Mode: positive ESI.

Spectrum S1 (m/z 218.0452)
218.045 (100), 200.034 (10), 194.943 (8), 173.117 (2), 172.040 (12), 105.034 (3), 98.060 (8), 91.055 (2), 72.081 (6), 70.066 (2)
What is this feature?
Precursor loses H2O to 200.034, CH2O2 to 172.040. Tentative composition C11H8NO4+. Eluted at 170 s.

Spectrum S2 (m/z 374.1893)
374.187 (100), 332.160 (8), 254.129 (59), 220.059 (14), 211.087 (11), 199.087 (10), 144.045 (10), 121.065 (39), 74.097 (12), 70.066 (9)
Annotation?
By mass alone: 121.065 C8H9O+. Eluted at 172 s.

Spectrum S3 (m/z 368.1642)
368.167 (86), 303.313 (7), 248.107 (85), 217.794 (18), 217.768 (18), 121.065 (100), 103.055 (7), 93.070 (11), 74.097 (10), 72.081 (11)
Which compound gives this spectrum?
Candidate ion formulas, none certain: C17H26N3O4S+ 0.66; C25H22NO2+ 0.34. The first would be C17H25N3O4S as [M+H]+. Assuming C17H26N3O4S+: main product ions: 248.107 C9H18N3O3S+, 121.065 C8H9O+, 72.081 C4H10N+. Eluted at 229 s.

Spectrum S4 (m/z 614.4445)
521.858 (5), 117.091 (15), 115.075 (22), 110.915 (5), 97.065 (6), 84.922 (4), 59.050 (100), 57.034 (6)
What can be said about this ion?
By mass alone: 117.091 C6H13O2+, 115.075 C6H11O2+, 97.065 C6H9O+, 57.034 C3H5O+. Eluted at 259 s.

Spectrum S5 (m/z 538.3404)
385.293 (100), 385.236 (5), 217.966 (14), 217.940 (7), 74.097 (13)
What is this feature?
Candidate ion formulas, none certain: C24H55NNaO6P2+ 0.18. Eluted at 306 s.

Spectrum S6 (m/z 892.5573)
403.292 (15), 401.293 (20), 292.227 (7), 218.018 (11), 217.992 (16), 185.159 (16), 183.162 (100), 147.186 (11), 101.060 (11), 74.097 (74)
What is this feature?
By mass alone: 101.060 C5H9O2+, 74.097 C4H12N+. Eluted at 354 s.

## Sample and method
Species: Bacillus subtilis
Study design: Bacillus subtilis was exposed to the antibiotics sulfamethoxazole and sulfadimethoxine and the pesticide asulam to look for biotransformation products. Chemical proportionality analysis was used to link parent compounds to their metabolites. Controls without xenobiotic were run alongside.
Treatment: sulfadimethoxine
Data set: ChemProp2-Xenobiotic Metabolism
